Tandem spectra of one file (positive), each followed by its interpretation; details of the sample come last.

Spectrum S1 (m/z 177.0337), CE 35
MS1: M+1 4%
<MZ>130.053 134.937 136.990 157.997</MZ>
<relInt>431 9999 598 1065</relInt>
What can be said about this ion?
Reads as inorganic or metal-containing ion. This scan alone may not settle the call. RT = 3.2 min

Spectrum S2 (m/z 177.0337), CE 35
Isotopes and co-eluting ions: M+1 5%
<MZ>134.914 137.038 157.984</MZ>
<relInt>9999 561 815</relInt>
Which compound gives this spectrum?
Reads as inorganic or metal-containing ion. This scan alone may not settle the call. RT = 3.5 min

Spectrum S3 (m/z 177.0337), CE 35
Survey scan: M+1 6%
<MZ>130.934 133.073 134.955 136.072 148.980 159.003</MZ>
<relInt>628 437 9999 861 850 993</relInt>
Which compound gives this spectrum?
Reads as inorganic or metal-containing ion. This scan alone may not settle the call. RT = 3.3 min

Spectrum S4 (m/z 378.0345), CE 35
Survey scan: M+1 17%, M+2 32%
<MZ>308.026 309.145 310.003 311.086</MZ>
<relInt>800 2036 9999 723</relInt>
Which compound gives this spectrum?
Reads as inorganic or metal-containing ion. This scan alone may not settle the call. RT = 3.2 min

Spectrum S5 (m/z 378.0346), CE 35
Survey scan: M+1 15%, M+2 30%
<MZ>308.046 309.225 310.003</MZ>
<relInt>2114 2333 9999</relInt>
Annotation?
Reads as inorganic or metal-containing ion. This scan alone may not settle the call. RT = 3.5 min

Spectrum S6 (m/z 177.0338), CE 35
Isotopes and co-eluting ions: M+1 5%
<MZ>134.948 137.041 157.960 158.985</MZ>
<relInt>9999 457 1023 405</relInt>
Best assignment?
Reads as inorganic or metal-containing ion. This scan alone may not settle the call. RT = 3.0 min

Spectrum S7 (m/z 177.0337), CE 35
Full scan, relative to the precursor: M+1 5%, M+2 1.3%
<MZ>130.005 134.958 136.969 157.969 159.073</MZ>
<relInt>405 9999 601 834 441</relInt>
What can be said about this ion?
Reads as inorganic or metal-containing ion. RT = 3.3 min

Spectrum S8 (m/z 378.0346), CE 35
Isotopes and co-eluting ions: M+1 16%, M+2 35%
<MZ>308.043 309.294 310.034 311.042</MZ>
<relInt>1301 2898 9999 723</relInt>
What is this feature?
Reads as inorganic or metal-containing ion. This scan alone may not settle the call. RT = 3.3 min

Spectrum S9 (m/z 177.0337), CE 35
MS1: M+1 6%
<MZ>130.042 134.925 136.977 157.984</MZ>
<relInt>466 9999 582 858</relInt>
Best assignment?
Reads as inorganic or metal-containing ion. This scan alone may not settle the call. RT = 3.3 min

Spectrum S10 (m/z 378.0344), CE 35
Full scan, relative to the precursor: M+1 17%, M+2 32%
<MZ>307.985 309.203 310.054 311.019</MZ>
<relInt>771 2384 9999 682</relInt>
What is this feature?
Reads as inorganic or metal-containing ion. This scan alone may not settle the call. RT = 3.4 min

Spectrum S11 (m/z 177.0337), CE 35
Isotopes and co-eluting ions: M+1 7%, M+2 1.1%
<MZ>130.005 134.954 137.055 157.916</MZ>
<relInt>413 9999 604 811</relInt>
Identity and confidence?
Reads as inorganic or metal-containing ion. This scan alone may not settle the call. RT = 3.4 min

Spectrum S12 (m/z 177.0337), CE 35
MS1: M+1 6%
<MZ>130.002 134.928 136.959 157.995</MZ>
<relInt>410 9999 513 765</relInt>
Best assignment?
Reads as inorganic or metal-containing ion. This scan alone may not settle the call. RT = 3.2 min

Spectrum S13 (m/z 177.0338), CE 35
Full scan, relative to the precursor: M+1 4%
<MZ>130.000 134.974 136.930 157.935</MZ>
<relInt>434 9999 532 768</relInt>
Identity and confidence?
Reads as inorganic or metal-containing ion. RT = 3.4 min

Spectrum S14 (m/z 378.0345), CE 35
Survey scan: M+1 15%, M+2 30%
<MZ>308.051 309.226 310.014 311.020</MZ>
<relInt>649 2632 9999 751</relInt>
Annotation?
Reads as inorganic or metal-containing ion. This scan alone may not settle the call. RT = 3.3 min

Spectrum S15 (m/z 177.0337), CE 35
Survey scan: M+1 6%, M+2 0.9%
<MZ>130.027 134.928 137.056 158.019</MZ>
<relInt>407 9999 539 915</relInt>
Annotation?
Reads as inorganic or metal-containing ion. This scan alone may not settle the call. RT = 3.4 min

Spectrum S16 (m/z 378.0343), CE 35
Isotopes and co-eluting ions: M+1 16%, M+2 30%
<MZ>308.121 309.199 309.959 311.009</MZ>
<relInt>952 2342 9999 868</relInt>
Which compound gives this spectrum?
Reads as inorganic or metal-containing ion. This scan alone may not settle the call. RT = 3.1 min

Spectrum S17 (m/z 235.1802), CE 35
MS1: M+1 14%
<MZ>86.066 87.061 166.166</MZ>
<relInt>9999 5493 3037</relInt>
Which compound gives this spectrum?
Tentative composition C14H23N2O+. Some main peaks are unassigned, so the spectrum may be mixed. RT = 3.2 min

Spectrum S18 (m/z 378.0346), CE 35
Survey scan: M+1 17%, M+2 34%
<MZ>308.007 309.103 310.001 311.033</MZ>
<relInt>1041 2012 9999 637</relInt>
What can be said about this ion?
Reads as inorganic or metal-containing ion. This scan alone may not settle the call. RT = 3.1 min

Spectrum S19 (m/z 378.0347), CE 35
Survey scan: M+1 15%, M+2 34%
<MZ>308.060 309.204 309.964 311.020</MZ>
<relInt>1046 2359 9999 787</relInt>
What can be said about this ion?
Reads as inorganic or metal-containing ion. This scan alone may not settle the call. RT = 3.0 min

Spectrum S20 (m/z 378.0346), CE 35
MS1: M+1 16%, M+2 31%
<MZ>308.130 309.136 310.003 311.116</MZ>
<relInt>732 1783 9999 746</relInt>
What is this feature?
Reads as inorganic or metal-containing ion. This scan alone may not settle the call. RT = 3.1 min

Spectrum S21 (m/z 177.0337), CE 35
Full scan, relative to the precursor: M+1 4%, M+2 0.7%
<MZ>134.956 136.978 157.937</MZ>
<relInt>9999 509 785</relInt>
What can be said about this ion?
Reads as inorganic or metal-containing ion. This scan alone may not settle the call. RT = 3.0 min

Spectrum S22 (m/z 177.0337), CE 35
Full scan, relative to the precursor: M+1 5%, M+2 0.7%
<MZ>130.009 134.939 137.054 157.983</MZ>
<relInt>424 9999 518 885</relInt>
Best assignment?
Reads as inorganic or metal-containing ion. This scan alone may not settle the call. RT = 3.1 min

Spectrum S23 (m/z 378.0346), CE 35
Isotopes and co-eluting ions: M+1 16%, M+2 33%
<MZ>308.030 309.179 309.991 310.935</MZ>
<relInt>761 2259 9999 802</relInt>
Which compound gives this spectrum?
Reads as inorganic or metal-containing ion. This scan alone may not settle the call. RT = 3.3 min

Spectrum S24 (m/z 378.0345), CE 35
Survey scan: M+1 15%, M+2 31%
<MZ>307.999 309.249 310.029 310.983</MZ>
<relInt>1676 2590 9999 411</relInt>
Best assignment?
Reads as inorganic or metal-containing ion. This scan alone may not settle the call. RT = 3.4 min

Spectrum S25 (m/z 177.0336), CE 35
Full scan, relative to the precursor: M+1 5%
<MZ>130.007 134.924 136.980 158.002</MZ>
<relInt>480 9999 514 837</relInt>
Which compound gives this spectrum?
Reads as inorganic or metal-containing ion. This scan alone may not settle the call. RT = 3.1 min

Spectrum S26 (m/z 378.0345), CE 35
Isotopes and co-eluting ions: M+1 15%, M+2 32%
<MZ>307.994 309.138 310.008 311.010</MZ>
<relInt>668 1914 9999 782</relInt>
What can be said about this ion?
Reads as inorganic or metal-containing ion. This scan alone may not settle the call. RT = 3.2 min

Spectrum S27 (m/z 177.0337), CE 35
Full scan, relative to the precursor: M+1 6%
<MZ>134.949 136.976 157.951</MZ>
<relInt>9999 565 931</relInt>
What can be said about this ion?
Reads as inorganic or metal-containing ion. This scan alone may not settle the call. RT = 3.1 min

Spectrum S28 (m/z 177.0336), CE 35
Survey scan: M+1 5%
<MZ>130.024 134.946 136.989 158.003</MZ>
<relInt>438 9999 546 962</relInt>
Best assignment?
Reads as inorganic or metal-containing ion. This scan alone may not settle the call. RT = 3.2 min

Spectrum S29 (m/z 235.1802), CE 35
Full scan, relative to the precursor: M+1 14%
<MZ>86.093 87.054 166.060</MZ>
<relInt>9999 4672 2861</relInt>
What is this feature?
Tentative composition C14H23N2O+. Some main peaks are unassigned, so the spectrum may be mixed. RT = 3.3 min

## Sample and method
Listed for the study as a whole: Jatropha curcas, blank sample
Mass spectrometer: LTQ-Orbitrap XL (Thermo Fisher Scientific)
Sample metadata: organism: Jatropha curcas; dev stage: stage 2; isolate: KDRI2022_SE15_JC0002; tissue: fruit
Title: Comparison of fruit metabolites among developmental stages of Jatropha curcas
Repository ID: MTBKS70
